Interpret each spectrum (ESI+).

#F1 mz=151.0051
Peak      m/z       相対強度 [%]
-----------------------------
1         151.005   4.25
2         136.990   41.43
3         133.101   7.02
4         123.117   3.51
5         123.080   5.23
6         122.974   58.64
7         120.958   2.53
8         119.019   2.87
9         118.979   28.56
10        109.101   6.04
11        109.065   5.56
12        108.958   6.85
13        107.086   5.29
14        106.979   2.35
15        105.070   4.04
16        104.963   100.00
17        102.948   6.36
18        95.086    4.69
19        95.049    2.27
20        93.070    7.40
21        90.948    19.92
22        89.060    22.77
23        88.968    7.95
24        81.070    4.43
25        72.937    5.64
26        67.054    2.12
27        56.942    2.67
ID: Likely inorganic or metal-containing ion. Estimated probability 0.80. Elutes at 12.8 min.

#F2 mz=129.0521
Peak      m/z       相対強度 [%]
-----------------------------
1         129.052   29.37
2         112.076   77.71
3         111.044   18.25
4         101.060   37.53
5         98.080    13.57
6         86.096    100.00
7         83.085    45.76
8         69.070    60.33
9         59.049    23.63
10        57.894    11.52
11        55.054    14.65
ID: Low-mass fragments fit 59.049 C3H7O+. Formula: undetermined. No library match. Elutes at 12.8 min.

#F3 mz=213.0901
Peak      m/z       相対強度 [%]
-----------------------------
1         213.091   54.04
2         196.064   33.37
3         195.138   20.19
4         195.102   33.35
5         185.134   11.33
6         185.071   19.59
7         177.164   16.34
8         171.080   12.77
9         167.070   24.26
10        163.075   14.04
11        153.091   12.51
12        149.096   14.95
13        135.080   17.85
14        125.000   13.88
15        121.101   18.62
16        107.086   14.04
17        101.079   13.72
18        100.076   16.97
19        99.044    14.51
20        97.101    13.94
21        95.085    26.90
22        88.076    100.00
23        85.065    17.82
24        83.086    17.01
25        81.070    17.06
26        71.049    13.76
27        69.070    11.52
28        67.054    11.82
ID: Neutral losses: NH3 to 196.064, C2H2O to 171.080. Low-mass fragments fit 121.101 C9H13+, 107.086 C8H11+, 95.085 C7H11+, 88.076 C4H10NO+, 83.086 C6H11+, 81.070 C6H9+, 71.049 C4H7O+, 69.070 C5H9+, 67.054 C5H7+. Formula: undetermined. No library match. Elutes at 12.7 min.

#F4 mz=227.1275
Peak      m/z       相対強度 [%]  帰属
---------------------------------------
1         227.126   7.80      precursor
2         209.154   2.37
3         209.117   3.69
4         207.757   6.88
5         199.087   8.39
6         165.091   14.11     C10H13O2+ loss of C2H6O2
7         149.133   2.26
8         149.096   3.02
9         147.080   3.05
10        139.075   2.20
11        130.065   2.71
12        121.101   3.40
13        121.065   100.00    C8H9O+
14        111.081   2.18
15        109.101   2.44
16        103.054   2.05
17        99.080    2.45
18        95.086    3.80
19        95.049    3.34
20        93.070    17.64     C7H9+
21        91.054    3.27
22        90.977    5.09
23        89.060    32.25     C4H9O2+
24        57.070    3.14
ID: C12H19O4+; most likely C12H18O4 as [M+H]+. No structure assigned. Estimated probability 0.79. Elutes at 12.7 min.
Chance of each structure for C12H18O4 [M+H]+: 2-[2-(2-phenoxyethoxy)ethoxy]ethanol, OCCOCCOCCOc1ccccc1: 0.42; not listed: 0.58

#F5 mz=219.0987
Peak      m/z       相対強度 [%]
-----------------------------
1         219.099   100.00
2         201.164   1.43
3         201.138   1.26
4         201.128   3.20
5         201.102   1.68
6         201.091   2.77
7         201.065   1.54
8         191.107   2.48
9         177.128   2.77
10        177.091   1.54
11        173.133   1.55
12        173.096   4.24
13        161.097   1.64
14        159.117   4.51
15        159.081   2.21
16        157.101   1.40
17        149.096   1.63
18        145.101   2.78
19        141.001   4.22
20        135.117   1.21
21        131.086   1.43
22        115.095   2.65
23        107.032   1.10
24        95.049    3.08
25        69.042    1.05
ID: Ion formula C11H16NaO3+; adduct and structure open. This ion alone may not settle the call. Elutes at 12.8 min.

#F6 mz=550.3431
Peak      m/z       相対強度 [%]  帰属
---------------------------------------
1         239.095   2.99
2         177.112   3.35
3         175.096   2.54
4         157.086   3.38
5         133.086   20.84     C6H13O3+
6         131.070   12.45     C6H11O3+
7         117.091   2.73
8         113.060   19.74     C6H9O2+
9         95.049    3.76
10        89.060    34.30     C4H9O2+
11        87.044    100.00    C4H7O2+
12        73.065    4.42      C4H9O+
13        73.028    4.88      C3H5O2+
14        69.034    2.24
15        59.049    3.04
ID: C23H52NO13+; most likely C23H48O13 as [M+NH4]+. No structure assigned. Estimated probability 0.74. Elutes at 12.7 min.
Chance of each structure for C23H48O13 [M+NH4]+: COC(O)COCCOCCOCCOCCOCCOCCOCCOCCOCCOCCO: 0.18; OCCOCCOCCOCC(COCCOCCO)(COCCOCCO)COCCOCCO: 0.04; not listed: 0.78

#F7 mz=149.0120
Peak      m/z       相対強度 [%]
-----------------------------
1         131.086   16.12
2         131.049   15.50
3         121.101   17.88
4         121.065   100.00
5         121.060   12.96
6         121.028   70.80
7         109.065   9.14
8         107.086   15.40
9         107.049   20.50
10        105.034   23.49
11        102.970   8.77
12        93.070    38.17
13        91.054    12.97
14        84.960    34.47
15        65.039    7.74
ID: Formula: undetermined. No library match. Elutes at 12.6 min.

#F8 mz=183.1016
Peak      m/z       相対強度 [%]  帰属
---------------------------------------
1         183.101   35.18     precursor
2         166.086   20.13
3         165.127   4.83
4         165.091   22.64     C10H13O2+ loss of H2O
5         155.047   20.36
6         151.075   3.54
7         147.080   5.45      C10H11O+ loss of 2 H2O
8         137.096   14.95     C9H13O+ loss of CH2O2
9         127.015   35.16
10        125.060   5.64      C7H9O2+ loss of C3H6O
11        123.117   7.29
12        123.080   18.92     C8H11O+ loss of C2H4O2
13        121.065   100.00    C8H9O+ loss of C2H6O2
14        119.085   4.54      C9H11+ loss of CH2O2 + H2O
15        109.101   5.63      C8H13+ loss of C2H2O3
16        109.065   4.50      C7H9O+ loss of C3H6O2
17        105.034   18.18     C7H5O+ loss of C3H10O2
18        104.963   3.93
19        103.054   6.70      C8H7+ loss of C2H8O3
20        99.080    4.10      C6H11O+ loss of C4H4O2
21        99.044    6.23      C5H7O2+ loss of C5H8O
22        98.984    41.04
23        95.086    14.95     C7H11+ loss of C3H4O3
24        95.049    14.60     C6H7O+ loss of C4H8O2
25        93.070    26.64     C7H9+ loss of C3H6O3
26        89.060    30.13     C4H9O2+ loss of C6H6O
27        81.070    6.33      C6H9+
28        71.049    5.06      C4H7O+
ID: C10H15O3+; most likely C10H14O3 as [M+H]+. No structure assigned. Estimated probability 0.81. Elutes at 12.6 min.
Chance of each structure for C10H14O3 [M+H]+: 2-(2-phenoxyethoxy)ethanol, OCCOCCOc1ccccc1: 0.22; not listed: 0.78

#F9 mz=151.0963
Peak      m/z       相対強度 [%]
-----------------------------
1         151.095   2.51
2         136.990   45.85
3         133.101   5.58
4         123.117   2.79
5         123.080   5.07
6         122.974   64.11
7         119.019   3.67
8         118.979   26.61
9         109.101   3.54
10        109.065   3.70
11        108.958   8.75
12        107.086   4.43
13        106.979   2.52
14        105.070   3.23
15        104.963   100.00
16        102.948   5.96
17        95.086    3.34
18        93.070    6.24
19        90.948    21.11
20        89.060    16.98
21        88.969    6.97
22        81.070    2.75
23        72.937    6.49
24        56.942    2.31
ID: C6H15O4+; most likely C6H14O4 as [M+H]+. No structure assigned. Much of the strong signal is not assigned to this ion. Elutes at 12.6 min.

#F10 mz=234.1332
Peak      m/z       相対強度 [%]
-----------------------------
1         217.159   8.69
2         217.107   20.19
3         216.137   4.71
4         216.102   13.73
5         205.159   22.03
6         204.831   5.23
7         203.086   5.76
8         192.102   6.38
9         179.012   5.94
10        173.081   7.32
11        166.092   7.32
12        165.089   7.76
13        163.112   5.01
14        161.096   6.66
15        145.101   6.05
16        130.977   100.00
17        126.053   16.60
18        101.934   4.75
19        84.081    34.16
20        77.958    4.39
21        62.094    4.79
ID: Best ion formula, uncertain: C10H20NO5+. Elutes at 12.8 min.

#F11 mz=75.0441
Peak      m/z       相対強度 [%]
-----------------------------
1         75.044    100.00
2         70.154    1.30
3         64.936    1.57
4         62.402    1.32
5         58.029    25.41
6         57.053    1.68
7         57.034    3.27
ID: C3H7O2+; most likely C3H6O2 as [M+H]+. No structure assigned. Elutes at 12.7 min.

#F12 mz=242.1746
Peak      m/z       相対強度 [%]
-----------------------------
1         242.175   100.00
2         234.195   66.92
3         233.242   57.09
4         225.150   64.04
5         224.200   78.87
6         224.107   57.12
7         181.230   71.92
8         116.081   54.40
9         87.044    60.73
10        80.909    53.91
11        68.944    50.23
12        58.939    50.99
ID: Best ion formula, uncertain: C13H24NO3+. Elutes at 12.8 min.

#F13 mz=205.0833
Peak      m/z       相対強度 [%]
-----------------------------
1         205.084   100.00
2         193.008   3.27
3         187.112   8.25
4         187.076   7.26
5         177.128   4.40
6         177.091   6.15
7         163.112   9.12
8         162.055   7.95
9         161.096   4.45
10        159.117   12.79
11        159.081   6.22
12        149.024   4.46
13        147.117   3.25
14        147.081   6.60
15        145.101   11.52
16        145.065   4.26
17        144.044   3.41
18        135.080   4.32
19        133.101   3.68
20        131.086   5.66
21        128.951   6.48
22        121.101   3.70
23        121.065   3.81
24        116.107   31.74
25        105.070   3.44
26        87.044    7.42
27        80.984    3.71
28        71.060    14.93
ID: Ion formula C10H14NaO3+; adduct and structure open. This ion alone may not settle the call. Elutes at 12.7 min.

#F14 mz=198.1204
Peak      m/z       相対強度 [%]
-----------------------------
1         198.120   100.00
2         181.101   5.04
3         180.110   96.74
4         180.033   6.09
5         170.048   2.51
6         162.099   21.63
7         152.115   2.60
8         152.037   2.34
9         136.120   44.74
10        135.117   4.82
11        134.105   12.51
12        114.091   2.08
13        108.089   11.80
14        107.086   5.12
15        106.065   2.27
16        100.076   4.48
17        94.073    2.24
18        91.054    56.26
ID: Ion formula C11H17O3+; adduct and structure open. What was isolated is the M+1 isotope of that ion. Elutes at 12.8 min.

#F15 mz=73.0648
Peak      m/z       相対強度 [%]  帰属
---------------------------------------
1         73.065    60.50     precursor
2         58.042    2.80
3         55.054    100.00    C4H7+ loss of H2O
4         53.039    2.83
5         53.002    2.52
ID: C4H9O+; most likely C4H8O as [M+H]+. No structure assigned. Estimated probability 0.95. Elutes at 12.7 min.
Chance of each structure for C4H8O [M+H]+: Butanone, CCC(C)=O: 0.47; 2-methylpropanal, CC(C)C=O: 0.11; not listed: 0.42

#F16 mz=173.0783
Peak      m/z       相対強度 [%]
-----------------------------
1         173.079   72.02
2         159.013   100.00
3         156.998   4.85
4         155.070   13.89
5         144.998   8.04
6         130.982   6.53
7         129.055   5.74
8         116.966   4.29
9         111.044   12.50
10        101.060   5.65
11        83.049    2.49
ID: Best ion formula, uncertain: C6H14NaO4+. This ion alone may not settle the call. Elutes at 12.6 min.

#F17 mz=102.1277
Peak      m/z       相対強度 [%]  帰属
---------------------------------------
1         102.128   100.00    precursor
2         85.028    1.27
3         74.096    11.76     C4H12N+ loss of C2H4
4         74.060    5.39
5         72.081    1.67      C4H10N+ loss of C2H6
6         60.045    0.98
7         58.065    7.48      C3H8N+ loss of C3H8
8         57.070    1.76      C4H9+ loss of C2H7N
9         56.050    1.07
ID: Tentatively Triethylamine, CCN(CC)CC (C6H15N, [M+H]+). Likely class: Organonitrogen compounds. Estimated probability 0.56. Elutes at 12.6 min.
Chance of each structure for C6H15N [M+H]+: Triethylamine, CCN(CC)CC: 0.56; not listed: 0.44

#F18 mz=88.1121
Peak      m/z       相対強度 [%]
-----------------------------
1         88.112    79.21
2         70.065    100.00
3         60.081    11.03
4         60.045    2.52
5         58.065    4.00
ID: C5H14N+; most likely C5H13N as [M+H]+. No structure assigned. Elutes at 12.7 min.

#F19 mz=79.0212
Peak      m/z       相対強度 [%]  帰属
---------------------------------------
1         79.021    100.00    precursor
2         63.998    54.35
3         62.990    1.95
4         62.019    4.46
5         61.011    19.67     C2H5S+ loss of H2O
ID: C2H6OS, seen as [M+H]+; assigned to Dimethyl sulfoxide, C[S+](C)[O-]. Estimated probability 0.90. Elutes at 12.8 min.
Chance of each structure for C2H6OS [M+H]+: Dimethyl sulfoxide, C[S+](C)[O-]: 0.90; not listed: 0.10

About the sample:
MS platform: Q Exactive HF
Preparation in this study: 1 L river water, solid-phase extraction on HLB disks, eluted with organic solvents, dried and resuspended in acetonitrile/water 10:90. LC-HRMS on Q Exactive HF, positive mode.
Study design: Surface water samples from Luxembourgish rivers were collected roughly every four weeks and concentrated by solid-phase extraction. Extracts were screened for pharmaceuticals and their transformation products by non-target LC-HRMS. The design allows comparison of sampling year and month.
Method: LC-HRMS Q Exactive HF, positive mode
Extract: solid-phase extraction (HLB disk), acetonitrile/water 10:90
Setting: river, Luxembourg monitoring
Material: river surface water
Title: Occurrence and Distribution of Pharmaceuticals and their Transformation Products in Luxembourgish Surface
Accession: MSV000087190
